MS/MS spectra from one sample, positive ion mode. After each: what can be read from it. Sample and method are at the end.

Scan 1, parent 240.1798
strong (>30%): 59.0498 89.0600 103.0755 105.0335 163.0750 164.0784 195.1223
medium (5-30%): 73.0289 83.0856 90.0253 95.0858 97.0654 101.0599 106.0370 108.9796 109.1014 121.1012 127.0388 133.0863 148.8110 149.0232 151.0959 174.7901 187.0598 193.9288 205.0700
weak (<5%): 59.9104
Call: Ion formula C10H26NO5+; adduct and structure open. Class: Organooxygen compounds. Eluted at 1.9 min.
Fragment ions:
- 59.0498 = C3H7O+
- 73.0289 = C3H5O2+
- 83.0856 = C6H11+
- 89.0600 = C4H9O2+
- 95.0858 = C7H11+
- 97.0654 = C6H9O+
- 101.0599 = C5H9O2+
- 103.0755 = C5H11O2+
- 109.1014 = C8H13+
- 121.1012 = C9H13+
- 151.0959 = C6H15O4+
- 195.1223 = C8H19O5+

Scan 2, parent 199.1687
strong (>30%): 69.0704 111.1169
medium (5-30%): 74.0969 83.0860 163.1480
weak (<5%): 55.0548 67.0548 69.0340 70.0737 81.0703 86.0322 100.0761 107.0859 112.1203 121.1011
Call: Ion C12H23O2+, likely [M+H]+ of C12H22O2; structure open. Eluted at 1.9 min.
Fragment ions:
- 55.0548 = C4H7+
- 67.0548 = C5H7+
- 69.0704 = C5H9+
- 83.0860 = C6H11+
- 107.0859 = C8H11+
- 111.1169 = C8H15+
- 163.1480 = C12H19+

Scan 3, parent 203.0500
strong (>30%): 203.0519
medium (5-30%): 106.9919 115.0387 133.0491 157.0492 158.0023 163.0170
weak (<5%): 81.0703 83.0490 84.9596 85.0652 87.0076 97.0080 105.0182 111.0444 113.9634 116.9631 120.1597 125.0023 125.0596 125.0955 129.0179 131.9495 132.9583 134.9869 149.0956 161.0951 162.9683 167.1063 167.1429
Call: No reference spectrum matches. No formula scored well. Neutral losses: C5H8 to 134.9869. By mass alone: 125.0596 C7H9O2+, 115.0387 C5H7O3+, 111.0444 C6H7O2+, 87.0076 C3H3O3+, 85.0652 C5H9O+, 81.0703 C6H9+. Eluted at 1.9 min.

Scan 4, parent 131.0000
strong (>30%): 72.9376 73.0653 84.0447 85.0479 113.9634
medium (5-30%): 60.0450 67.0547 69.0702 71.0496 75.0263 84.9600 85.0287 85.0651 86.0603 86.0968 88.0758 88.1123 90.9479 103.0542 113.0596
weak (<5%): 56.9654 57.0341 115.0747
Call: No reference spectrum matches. No formula scored well. Eluted at 2.0 min.

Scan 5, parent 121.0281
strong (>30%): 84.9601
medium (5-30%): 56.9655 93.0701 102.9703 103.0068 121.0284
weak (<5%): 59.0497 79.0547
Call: Likely calcium adduct ion: CaCH9N2O2+. Eluted at 1.9 min.

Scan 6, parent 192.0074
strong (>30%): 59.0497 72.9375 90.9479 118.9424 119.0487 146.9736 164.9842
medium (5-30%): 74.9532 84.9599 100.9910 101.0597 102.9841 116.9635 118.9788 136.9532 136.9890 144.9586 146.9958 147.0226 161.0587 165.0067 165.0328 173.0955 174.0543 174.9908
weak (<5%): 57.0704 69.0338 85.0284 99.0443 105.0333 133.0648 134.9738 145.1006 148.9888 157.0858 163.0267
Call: Reads as inorganic or metal-containing ion. Eluted at 1.9 min.

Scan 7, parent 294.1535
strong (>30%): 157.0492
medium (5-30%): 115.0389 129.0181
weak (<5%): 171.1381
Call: [M+NH4]+ of C12H20O7, probably Triethyl citrate, CCOC(=O)CC(O)(CC(=O)OCC)C(=O)OCC. Class: Carboxylic acids and derivatives. Eluted at 1.9 min.
Structure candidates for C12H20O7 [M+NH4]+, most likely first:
- Triethyl citrate, CCOC(=O)CC(O)(CC(=O)OCC)C(=O)OCC: 87%
- none of these: 13%
Fragment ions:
- 115.0389 = C5H7O3+
- 129.0181 = C5H5O4+
- 157.0492 = C7H9O4+

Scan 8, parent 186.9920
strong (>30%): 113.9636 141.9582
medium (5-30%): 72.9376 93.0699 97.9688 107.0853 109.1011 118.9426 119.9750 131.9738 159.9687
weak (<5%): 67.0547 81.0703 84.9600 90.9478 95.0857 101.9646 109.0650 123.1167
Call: Reads as inorganic or metal-containing ion. Eluted at 1.9 min.

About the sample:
Listed for the study as a whole: Bacteria, Fungi
MS platform: Q Exactive Plus
Study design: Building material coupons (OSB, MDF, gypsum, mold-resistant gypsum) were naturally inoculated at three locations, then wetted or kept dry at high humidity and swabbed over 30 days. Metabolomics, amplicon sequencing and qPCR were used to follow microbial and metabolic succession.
Sample: setting: high humidity chamber (94% relative humidity); material: building material coupon swab
Title: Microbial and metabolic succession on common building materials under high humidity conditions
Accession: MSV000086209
